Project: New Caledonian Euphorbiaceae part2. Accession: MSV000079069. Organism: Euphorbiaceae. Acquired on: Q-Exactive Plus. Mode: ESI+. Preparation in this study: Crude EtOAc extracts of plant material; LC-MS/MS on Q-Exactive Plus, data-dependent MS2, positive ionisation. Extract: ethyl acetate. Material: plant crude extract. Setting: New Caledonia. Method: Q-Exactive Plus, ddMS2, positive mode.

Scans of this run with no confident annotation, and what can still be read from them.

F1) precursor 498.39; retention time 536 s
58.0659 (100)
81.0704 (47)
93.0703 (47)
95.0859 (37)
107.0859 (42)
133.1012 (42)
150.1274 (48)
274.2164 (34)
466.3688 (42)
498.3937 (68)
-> Small ions: 150.1274 C10H16N+, 107.0859 C8H11+, 95.0859 C7H11+, 93.0703 C7H9+, 81.0704 C6H9+.

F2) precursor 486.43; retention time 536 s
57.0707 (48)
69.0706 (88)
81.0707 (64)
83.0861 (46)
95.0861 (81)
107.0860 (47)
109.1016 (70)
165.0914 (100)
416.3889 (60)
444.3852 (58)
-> Small ions: 165.0914 C10H13O2+, 109.1016 C8H13+, 107.0860 C8H11+, 95.0861 C7H11+, 83.0861 C6H11+.

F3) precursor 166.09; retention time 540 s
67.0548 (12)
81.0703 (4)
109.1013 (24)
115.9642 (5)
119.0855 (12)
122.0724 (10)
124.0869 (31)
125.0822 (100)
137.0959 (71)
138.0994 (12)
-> No annotation.

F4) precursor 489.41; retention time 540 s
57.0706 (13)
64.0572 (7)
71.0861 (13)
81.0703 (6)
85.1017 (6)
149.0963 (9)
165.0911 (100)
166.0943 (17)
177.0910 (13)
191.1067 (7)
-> Small ions: 149.0963 C10H13O+, 85.1017 C6H13+, 81.0703 C6H9+, 71.0861 C5H11+.

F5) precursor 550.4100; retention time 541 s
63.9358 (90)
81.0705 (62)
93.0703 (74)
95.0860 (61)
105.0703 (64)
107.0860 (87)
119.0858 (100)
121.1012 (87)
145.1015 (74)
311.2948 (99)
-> Small ions: 145.1015 C11H13+, 119.0858 C9H11+, 107.0860 C8H11+, 105.0703 C8H9+, 95.0860 C7H11+, 93.0703 C7H9+, 81.0705 C6H9+.

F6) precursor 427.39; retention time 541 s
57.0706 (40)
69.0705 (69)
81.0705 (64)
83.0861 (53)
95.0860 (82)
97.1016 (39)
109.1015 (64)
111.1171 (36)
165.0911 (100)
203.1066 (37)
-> Small ions: 111.1171 C8H15+, 109.1015 C8H13+, 97.1016 C7H13+, 95.0860 C7H11+, 83.0861 C6H11+, 81.0705 C6H9+, 69.0705 C5H9+.

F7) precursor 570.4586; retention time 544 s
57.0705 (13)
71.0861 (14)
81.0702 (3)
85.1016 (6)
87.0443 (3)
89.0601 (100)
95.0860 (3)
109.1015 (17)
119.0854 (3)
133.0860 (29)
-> Small ions: 109.1015 C8H13+, 89.0601 C4H9O2+, 85.1016 C6H13+, 71.0861 C5H11+, 57.0705 C4H9+. Possible markers: 89.0601 (polyethylene glycol unit).

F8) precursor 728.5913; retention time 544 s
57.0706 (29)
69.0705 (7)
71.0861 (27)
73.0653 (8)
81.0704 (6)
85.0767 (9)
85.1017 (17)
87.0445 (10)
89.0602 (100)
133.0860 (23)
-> Small ions: 89.0602 C4H9O2+, 87.0445 C4H7O2+, 85.1017 C6H13+, 85.0767 C4H9N2+, 81.0704 C6H9+, 73.0653 C4H9O+, 71.0861 C5H11+, 69.0705 C5H9+. Possible markers: 89.0602 (polyethylene glycol unit).

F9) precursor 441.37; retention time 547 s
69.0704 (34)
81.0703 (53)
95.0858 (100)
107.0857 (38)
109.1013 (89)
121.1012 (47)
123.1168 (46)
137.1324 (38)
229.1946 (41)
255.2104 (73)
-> Small ions: 137.1324 C10H17+, 123.1168 C9H15+, 109.1013 C8H13+, 107.0857 C8H11+, 95.0858 C7H11+, 81.0703 C6H9+, 69.0704 C5H9+.

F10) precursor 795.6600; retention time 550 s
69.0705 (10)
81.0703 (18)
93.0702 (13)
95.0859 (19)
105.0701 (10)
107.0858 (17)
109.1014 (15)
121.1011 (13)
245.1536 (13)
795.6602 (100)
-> Small ions: 109.1014 C8H13+, 107.0858 C8H11+, 105.0701 C8H9+, 95.0859 C7H11+, 93.0702 C7H9+, 81.0703 C6H9+, 69.0705 C5H9+.

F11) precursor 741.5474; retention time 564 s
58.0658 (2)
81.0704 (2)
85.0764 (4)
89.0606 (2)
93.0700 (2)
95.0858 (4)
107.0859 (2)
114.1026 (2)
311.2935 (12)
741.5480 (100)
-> Small ions: 114.1026 C5H12N3+, 107.0859 C8H11+, 95.0858 C7H11+, 93.0700 C7H9+, 85.0764 C4H9N2+, 81.0704 C6H9+, 58.0658 C3H8N+.

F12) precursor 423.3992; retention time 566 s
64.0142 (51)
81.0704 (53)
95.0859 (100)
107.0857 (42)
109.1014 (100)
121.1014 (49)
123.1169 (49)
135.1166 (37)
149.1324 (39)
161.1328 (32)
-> Small ions: 161.1328 C12H17+, 149.1324 C11H17+, 123.1169 C9H15+, 109.1014 C8H13+, 107.0857 C8H11+, 95.0859 C7H11+, 81.0704 C6H9+.

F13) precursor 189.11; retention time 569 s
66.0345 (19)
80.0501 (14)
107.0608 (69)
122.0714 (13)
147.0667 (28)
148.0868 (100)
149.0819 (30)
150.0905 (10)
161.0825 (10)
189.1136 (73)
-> Small ions: 122.0714 C6H8N3+, 107.0608 C6H7N2+, 80.0501 C5H6N+, 66.0345 C4H4N+.

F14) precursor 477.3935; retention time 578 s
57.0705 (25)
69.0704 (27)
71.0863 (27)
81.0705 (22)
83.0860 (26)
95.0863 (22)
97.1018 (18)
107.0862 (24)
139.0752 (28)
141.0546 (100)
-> Small ions: 141.0546 C7H9O3+, 107.0862 C8H11+, 97.1018 C7H13+, 83.0860 C6H11+, 81.0705 C6H9+, 71.0863 C5H11+, 69.0704 C5H9+, 57.0705 C4H9+.

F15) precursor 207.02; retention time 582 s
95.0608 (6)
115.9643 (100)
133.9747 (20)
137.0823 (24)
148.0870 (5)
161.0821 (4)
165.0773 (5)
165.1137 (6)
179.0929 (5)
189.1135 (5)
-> Not annotated.

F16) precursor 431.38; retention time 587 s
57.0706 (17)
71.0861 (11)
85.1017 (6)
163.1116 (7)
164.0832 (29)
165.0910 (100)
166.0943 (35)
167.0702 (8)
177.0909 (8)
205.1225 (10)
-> Small ions: 163.1116 C11H15O+, 85.1017 C6H13+, 71.0861 C5H11+.

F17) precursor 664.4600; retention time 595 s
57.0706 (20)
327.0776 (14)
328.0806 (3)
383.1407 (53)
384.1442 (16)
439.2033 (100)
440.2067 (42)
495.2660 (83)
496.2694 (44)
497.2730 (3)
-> [M+H]+ of C42H63O4P, probably Tris(2,4-di-tert-butylphenyl)phosphate, CC(C)(C)c1ccc(OP(=O)(Oc2ccc(C(C)(C)C)cc2C(C)(C)C)Oc2ccc(C(C)(C)C)cc2C(C)(C)C)c(C(C)(C)C)c1. Likely class: Organic phosphoric acids and derivatives. The selected precursor is its M+1 isotope peak.

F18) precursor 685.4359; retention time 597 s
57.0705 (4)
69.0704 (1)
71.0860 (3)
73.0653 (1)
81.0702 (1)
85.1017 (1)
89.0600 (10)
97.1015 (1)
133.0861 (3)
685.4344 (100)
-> Small ions: 97.1015 C7H13+, 89.0600 C4H9O2+, 85.1017 C6H13+, 81.0702 C6H9+, 73.0653 C4H9O+, 71.0860 C5H11+, 69.0704 C5H9+, 57.0705 C4H9+. Possible markers: 89.0600 (polyethylene glycol unit).

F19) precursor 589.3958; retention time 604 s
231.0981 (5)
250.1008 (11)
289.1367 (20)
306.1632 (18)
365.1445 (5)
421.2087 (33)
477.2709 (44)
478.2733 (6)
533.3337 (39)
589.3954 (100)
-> No annotation.

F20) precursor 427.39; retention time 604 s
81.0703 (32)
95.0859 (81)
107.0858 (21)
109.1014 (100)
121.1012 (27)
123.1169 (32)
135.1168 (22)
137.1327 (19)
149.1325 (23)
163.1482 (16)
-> Small ions: 163.1482 C12H19+, 149.1325 C11H17+, 137.1327 C10H17+, 123.1169 C9H15+, 109.1014 C8H13+, 107.0858 C8H11+, 95.0859 C7H11+, 81.0703 C6H9+.

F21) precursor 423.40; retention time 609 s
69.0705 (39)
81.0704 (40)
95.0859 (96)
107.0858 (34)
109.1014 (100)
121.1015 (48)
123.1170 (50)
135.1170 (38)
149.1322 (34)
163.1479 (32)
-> Small ions: 163.1479 C12H19+, 149.1322 C11H17+, 123.1170 C9H15+, 109.1014 C8H13+, 107.0858 C8H11+, 95.0859 C7H11+, 81.0704 C6H9+, 69.0705 C5H9+.

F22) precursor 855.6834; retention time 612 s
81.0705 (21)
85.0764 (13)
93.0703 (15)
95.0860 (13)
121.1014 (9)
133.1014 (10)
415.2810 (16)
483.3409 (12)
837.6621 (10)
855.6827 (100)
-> Small ions: 95.0860 C7H11+, 93.0703 C7H9+, 85.0764 C4H9N2+, 81.0705 C6H9+.

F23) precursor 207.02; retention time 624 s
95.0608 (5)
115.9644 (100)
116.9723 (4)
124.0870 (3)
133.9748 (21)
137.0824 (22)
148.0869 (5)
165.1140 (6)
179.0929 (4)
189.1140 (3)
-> No confident match or formula.

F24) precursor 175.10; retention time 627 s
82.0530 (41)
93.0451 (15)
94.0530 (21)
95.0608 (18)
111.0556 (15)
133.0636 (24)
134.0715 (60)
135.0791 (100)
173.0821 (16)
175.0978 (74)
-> Small ions: 134.0715 C7H8N3+, 95.0608 C5H7N2+, 93.0451 C5H5N2+.

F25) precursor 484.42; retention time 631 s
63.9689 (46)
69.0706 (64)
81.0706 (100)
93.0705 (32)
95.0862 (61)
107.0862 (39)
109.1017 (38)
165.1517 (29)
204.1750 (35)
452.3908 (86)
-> Small ions: 109.1017 C8H13+, 107.0862 C8H11+, 95.0862 C7H11+, 93.0705 C7H9+, 81.0706 C6H9+.

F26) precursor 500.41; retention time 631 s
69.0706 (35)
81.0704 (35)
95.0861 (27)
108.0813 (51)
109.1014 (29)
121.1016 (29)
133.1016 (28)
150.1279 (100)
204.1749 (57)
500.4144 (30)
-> Small ions: 150.1279 C10H16N+, 109.1014 C8H13+, 108.0813 C7H10N+, 95.0861 C7H11+, 81.0704 C6H9+.

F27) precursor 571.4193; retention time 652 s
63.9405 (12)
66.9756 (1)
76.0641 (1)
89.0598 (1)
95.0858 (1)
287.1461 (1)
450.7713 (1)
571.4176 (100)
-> Small ions: 95.0858 C7H11+, 89.0598 C4H9O2+.

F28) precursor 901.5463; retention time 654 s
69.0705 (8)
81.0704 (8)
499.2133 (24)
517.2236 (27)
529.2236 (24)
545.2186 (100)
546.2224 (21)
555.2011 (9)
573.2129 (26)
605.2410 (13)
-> Small ions: 81.0704 C6H9+, 69.0705 C5H9+.
